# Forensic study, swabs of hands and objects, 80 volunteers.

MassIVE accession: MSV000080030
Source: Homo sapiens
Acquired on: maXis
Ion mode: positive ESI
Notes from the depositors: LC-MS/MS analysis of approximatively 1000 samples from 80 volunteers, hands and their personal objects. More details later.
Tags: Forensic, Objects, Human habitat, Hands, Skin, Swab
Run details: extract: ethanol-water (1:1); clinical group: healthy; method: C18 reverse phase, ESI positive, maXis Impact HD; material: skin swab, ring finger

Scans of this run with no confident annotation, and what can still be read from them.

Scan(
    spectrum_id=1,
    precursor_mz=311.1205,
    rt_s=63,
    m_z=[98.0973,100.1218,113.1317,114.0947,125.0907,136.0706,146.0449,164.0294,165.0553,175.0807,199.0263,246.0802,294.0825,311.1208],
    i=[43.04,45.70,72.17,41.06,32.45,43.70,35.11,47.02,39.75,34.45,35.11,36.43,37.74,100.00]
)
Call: Ion formula probably C14H19N2O6+. The call may need more than this one scan. Much of the strong signal is not assigned to this ion.

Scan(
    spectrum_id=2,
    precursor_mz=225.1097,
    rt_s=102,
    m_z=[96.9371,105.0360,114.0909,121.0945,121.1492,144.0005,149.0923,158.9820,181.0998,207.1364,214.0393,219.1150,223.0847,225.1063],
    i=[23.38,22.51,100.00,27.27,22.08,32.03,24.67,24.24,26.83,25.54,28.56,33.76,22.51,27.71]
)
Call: Ion formula probably C12H17O4+. The call may need more than this one scan. Much of the strong signal is not assigned to this ion.

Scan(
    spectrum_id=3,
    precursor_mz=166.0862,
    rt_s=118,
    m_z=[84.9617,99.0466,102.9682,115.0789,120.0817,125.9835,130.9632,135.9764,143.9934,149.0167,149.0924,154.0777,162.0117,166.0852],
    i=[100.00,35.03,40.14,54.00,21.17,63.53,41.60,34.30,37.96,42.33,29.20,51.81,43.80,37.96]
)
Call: Precursor loses CH2O2 to 120.0817. Ion formula probably C9H12NO2+. The call may need more than this one scan. Much of the strong signal is not assigned to this ion.
